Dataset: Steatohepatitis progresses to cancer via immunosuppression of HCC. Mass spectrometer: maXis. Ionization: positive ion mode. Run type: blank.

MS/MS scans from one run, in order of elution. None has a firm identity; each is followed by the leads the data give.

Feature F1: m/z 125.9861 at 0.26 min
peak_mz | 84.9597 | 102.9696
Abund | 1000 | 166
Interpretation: Reads as calcium adduct ion (CaC3H4NO2+). A better scan would help confirm this.

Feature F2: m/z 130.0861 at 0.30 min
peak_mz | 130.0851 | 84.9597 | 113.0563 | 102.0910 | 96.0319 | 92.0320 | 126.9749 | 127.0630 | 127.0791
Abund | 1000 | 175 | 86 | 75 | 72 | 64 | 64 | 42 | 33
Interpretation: Tentative composition C6H12NO2+.

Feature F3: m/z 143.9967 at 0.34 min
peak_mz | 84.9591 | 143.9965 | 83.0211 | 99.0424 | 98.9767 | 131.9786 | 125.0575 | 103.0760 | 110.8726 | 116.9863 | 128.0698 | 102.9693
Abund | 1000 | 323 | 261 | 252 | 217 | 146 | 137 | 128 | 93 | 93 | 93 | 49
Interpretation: Reads as inorganic or metal-containing ion. A better scan would help confirm this.

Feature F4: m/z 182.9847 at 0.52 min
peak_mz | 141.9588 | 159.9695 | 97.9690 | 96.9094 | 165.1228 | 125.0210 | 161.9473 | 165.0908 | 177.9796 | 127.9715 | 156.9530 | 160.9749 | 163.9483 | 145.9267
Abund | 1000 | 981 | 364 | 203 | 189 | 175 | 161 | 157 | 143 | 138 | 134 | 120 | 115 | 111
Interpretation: Reads as inorganic or metal-containing ion. A better scan would help confirm this.

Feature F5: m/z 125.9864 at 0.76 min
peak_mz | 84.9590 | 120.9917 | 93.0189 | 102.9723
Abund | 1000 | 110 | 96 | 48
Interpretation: Reads as calcium adduct ion (CaC3H4NO2+). A better scan would help confirm this.

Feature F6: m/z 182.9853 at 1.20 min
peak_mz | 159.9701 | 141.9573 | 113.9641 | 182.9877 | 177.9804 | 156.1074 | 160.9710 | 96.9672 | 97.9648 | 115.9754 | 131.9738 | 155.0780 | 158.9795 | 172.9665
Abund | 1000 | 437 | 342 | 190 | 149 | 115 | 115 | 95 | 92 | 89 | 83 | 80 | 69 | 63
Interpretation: Reads as inorganic or metal-containing ion.

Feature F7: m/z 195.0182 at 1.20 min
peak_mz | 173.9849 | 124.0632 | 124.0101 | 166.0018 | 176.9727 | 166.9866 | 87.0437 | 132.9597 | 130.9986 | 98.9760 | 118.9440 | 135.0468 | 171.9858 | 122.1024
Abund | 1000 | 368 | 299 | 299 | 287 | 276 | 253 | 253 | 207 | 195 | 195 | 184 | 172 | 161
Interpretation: Reads as inorganic or metal-containing ion. A better scan would help confirm this.

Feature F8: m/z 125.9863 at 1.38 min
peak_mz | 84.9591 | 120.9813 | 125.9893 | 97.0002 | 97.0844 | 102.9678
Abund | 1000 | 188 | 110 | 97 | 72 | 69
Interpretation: Tentative composition C3H6Cl2N+. A better scan would help confirm this.
Peak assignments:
  84.9591: CH3Cl2+ loss of C2H3N

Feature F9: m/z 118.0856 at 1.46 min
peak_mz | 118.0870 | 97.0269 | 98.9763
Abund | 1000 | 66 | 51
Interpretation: The ion is C5H12NO2+. A better scan would help confirm this.

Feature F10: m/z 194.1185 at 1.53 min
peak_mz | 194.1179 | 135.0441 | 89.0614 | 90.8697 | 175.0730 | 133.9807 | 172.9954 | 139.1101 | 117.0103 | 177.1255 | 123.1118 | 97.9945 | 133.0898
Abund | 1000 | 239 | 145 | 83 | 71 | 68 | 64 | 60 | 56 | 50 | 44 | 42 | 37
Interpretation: Tentative composition C11H16NO2+. A better scan would help confirm this.

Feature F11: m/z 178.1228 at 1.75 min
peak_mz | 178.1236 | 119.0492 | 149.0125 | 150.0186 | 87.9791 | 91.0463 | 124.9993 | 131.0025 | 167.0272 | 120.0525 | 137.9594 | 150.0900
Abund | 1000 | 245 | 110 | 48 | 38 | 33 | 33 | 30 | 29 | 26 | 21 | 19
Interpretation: Tentative composition C11H16NO+. A better scan would help confirm this.

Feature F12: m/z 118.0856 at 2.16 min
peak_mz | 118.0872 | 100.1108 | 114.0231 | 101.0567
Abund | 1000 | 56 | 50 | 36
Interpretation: Tentative composition C5H12NO2+.

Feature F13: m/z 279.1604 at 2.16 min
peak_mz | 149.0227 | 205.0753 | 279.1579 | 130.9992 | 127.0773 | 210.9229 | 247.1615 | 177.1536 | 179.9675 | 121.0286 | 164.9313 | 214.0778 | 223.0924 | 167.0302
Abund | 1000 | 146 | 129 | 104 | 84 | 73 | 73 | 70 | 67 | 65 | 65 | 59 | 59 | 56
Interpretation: Likely formula C16H22O4 ([M+H]+, ion C16H23O4+). Likely class: Benzene and substituted derivatives.
Peak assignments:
  279.1579: precursor
  149.0227: C8H5O3+
  121.0286: C7H5O2+

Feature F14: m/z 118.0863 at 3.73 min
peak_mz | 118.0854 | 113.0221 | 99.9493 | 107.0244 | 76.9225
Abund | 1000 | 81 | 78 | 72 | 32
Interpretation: Tentative composition C5H12NO2+.

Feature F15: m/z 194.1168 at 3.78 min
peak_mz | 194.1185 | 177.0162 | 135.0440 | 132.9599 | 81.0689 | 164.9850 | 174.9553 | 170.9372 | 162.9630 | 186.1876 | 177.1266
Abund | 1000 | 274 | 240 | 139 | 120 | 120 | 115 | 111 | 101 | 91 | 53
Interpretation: Tentative composition C11H16NO2+. A better scan would help confirm this.

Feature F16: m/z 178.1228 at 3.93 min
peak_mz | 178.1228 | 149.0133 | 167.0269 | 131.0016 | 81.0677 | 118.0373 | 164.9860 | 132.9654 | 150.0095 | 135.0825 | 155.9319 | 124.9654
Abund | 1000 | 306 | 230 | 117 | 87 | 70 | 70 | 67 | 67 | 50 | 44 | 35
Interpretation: Tentative composition C11H16NO+. A better scan would help confirm this.

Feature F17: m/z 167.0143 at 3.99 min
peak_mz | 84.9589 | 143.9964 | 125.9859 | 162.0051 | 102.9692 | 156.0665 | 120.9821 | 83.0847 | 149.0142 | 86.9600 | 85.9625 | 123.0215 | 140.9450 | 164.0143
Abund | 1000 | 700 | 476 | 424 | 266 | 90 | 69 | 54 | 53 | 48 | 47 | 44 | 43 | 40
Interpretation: Reads as manganese adduct ion (MnC6H10NO+).

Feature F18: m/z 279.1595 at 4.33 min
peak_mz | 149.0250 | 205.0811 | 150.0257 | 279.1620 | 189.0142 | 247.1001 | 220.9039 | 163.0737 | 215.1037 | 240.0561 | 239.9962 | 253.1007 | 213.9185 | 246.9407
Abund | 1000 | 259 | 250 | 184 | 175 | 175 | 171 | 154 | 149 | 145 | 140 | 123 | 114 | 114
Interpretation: The ion is C16H23O4+. Much of the strong signal is not assigned to this ion.

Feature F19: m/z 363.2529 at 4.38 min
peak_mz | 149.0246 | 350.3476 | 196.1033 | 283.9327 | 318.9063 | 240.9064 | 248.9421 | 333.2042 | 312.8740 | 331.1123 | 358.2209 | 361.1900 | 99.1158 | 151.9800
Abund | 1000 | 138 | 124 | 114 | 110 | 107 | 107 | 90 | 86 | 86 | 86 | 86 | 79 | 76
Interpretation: Tentatively Diheptyl phthalate, CCCCCCCOC(=O)c1ccccc1C(=O)OCCCCCCC or a related isomer (C22H34O4, [M+H]+). Likely class: Benzene and substituted derivatives.
Structure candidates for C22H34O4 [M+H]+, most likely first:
  Diheptyl phthalate, CCCCCCCOC(=O)c1ccccc1C(=O)OCCCCCCC (24%)
  Diisoheptyl phthalate, CC(C)CCCCOC(=O)c1ccccc1C(=O)OCCCCC(C)C (9%)
  CCCCCCCOC(=O)c1ccccc1C(=O)OC(C)CCC(C)C (4%)
  CCCC(C)CCOC(=O)c1ccccc1C(=O)OCCC(C)C(C)C (3%)
  not listed (60%)
Peak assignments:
  333.2042: C20H29O4+ loss of C2H6
  149.0246: C8H5O3+
  99.1158: C7H15+

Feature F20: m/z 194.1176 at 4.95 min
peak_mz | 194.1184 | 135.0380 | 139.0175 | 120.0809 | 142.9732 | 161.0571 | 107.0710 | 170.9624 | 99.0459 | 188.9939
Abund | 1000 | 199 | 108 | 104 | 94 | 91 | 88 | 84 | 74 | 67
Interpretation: Tentative composition C11H16NO2+. A better scan would help confirm this.

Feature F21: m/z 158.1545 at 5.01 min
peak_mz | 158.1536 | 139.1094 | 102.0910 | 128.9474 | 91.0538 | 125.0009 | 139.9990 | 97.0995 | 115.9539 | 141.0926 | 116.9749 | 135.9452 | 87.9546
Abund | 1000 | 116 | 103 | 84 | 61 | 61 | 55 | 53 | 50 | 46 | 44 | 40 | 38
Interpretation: Tentative composition C9H20NO+. A better scan would help confirm this.

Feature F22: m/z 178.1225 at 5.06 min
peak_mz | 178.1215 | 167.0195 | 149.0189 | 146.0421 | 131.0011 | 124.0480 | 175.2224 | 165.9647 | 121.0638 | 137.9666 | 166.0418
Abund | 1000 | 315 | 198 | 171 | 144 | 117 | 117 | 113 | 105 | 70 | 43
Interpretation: The ion is C11H16NO+. A better scan would help confirm this. Much of the strong signal is not assigned to this ion.

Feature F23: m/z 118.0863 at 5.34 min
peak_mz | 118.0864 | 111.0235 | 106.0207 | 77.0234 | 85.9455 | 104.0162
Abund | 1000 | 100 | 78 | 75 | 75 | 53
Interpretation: Tentative composition C5H12NO2+.

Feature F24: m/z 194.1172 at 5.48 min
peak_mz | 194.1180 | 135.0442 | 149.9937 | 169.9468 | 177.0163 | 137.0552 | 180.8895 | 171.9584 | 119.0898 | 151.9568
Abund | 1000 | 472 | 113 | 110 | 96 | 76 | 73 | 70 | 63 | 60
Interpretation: Tentative composition C11H16NO2+.

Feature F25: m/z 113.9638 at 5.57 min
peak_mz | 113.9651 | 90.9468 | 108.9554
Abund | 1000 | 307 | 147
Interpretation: Reads as inorganic or metal-containing ion.

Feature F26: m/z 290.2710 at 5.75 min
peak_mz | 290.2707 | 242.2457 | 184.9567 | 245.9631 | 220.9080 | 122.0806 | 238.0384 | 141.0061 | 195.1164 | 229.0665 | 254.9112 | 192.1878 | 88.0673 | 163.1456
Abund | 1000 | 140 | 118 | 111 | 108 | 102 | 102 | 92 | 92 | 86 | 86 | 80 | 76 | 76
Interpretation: Tentative composition C16H36NO3+. A better scan would help confirm this.

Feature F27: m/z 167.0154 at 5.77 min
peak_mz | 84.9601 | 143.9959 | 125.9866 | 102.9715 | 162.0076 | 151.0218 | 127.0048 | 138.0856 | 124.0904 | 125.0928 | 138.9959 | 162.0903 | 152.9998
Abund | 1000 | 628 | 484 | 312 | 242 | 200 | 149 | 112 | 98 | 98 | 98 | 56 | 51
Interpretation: Reads as manganese adduct ion (MnC6H10NO+).

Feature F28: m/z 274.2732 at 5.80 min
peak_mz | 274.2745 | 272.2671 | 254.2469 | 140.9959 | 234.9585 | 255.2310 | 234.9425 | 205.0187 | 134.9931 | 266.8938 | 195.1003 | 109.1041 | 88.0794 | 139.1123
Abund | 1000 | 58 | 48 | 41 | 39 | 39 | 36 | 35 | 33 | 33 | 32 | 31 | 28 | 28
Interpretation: The ion is C16H36NO2+. A better scan would help confirm this.

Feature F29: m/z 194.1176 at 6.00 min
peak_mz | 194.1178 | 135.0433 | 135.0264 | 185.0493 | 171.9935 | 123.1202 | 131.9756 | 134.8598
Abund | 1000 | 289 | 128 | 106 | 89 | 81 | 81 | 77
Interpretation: Tentative composition C11H16NO2+.
